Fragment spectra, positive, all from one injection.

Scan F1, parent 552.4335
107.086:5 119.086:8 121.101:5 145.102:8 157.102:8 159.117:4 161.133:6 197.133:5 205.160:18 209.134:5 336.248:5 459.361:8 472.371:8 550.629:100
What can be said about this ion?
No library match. No formula scored well. Small ions: 157.102 C12H13+, 145.102 C11H13+, 121.101 C9H13+, 119.086 C9H11+. RT 9.6 min.

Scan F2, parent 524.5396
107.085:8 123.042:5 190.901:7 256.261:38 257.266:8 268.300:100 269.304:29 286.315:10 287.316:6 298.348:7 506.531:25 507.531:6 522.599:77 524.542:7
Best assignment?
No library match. No formula scored well. Losses from the precursor: H2O to 506.531. Small ions: 107.085 C8H11+. RT 9.0 min.

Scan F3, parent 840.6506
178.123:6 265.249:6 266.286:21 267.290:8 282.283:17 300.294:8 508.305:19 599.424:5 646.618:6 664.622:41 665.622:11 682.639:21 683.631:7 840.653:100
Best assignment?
Best ion formula, uncertain: C46H91NNaO10+. Another ion of the same compound would help confirm this. RT 7.8 min.

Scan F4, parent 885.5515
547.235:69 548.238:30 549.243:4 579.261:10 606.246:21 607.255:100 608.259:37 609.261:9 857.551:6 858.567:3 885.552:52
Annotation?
C55H73N4O6+; most likely C55H72N4O6 as [M+H]+. No structure assigned. Class: Tetrapyrroles and derivatives. RT 8.8 min.
Ranked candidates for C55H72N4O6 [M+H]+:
- 30% C=CC1=C(C)C2=NC1=CC1=NC(=C(CC)C1=CO)C=c1[nH]c3c(c1C)C(=O)C(C(=O)OC)C=3C1=NC(=C2)C(C)C1CCC(=O)OCC=C(C)CCCC(C)CCCC(C)CCCC(C)C
- 7% C=CC1=C(C)C2=NC1=CC1=NC(=CC3=NC4=C(C5=NC(=C2)C(C)C5CCC(=O)OCC=C(C)CCCC(C)CCCC(C)CCCC(C)C)C(O)(C(=O)OC)C(=O)C4=C3C)C(CC)=C1C
- 4% C=CC1=C2C=C3N=C(C=c4[nH]c5c(c4C)C(=O)C(C(=O)OC)C=5C4=NC(=CC(=N2)C1=CO)C(C)C4CCC(=O)OCC=C(C)CCCC(C)CCCC(C)CCCC(C)C)C(CC)=C3C
- 59% not listed

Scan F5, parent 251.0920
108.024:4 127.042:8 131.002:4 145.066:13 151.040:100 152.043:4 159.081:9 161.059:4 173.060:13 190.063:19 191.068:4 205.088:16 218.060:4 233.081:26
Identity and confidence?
The ion is C13H15O5+. Another ion of the same compound would help confirm this. RT 2.7 min.

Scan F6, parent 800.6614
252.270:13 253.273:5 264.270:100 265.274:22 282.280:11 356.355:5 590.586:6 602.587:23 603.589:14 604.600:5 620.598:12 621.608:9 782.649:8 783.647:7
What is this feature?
Peaks explained: 603.589 C44H75+, 602.587 C40H76NO2+. The ion is C46H90NO9+. RT 8.9 min.

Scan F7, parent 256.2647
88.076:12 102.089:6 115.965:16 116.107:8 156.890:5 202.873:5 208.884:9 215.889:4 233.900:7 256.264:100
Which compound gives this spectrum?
The ion is C16H34NO+. A better scan would help confirm this. RT 6.3 min.

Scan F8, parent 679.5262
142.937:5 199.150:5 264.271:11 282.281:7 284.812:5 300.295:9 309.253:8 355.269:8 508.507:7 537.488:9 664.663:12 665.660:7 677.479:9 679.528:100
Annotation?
Best ion formula, uncertain: C42H72NaO5+. Another ion of the same compound would help confirm this. RT 8.4 min.

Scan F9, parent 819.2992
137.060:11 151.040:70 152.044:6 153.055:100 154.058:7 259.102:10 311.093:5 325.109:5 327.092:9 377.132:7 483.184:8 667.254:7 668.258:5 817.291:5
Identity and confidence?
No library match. No formula scored well. Small ions: 153.055 C8H9O3+, 137.060 C8H9O2+. RT 3.5 min.

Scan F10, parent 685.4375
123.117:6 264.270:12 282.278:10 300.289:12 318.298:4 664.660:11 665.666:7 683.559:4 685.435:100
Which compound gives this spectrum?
The ion is C42H63NaO4P+. Another ion of the same compound would help confirm this. RT 8.6 min.

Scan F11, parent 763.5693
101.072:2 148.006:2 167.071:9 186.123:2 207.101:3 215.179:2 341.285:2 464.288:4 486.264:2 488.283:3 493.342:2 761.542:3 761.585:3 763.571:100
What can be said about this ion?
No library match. No formula scored well. Small ions: 167.071 C9H11O3+. RT 8.6 min.

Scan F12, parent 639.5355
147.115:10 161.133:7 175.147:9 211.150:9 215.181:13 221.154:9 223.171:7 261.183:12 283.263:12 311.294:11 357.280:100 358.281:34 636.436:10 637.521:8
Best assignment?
Best ion formula, uncertain: C42H71O4+. A better scan would help confirm this. RT 7.5 min.

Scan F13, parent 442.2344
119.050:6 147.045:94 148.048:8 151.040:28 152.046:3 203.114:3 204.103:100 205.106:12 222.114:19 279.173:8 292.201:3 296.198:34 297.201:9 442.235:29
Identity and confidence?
Fragments: 296.198 C15H26N3O3+, 222.114 C12H16NO3+, 147.045 C9H7O2+, 119.050 C8H7O+. C24H32N3O5+; most likely C24H31N3O5 as [M+H]+. No structure assigned. Class: Benzene and substituted derivatives. RT 2.6 min.
Ranked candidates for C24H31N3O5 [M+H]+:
- 22% COc1cc(C(=O)NCCCCNCCCNC(=O)C=Cc2ccc(O)cc2)ccc1O (in silico)
- 78% not listed

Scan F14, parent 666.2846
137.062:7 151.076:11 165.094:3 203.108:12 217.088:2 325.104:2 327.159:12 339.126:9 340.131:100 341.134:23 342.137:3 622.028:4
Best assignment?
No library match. Candidate ion formulas, none certain: C35H44N3O8S+ (89% of fragment height). Small ions: 151.076 C9H11O2+. RT 5.7 min.

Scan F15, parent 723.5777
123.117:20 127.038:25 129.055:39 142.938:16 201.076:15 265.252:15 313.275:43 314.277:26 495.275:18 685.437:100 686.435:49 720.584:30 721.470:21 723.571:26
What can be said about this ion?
Assigned ions: 313.275 C19H37O3+, 129.055 C6H9O3+, 127.038 C6H7O3+. Best ion formula, uncertain: C43H79O8+. Some main peaks are unassigned, so the spectrum may be mixed. RT 8.7 min.

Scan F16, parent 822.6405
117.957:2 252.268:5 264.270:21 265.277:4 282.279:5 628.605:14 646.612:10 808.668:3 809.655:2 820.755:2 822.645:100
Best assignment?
Likely the lipid HexCer 40:1;O3 (C46H89NO9, [M+Na]+). Another ion of the same compound would help confirm this. RT 8.9 min.

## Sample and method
Sample metadata: blank injection
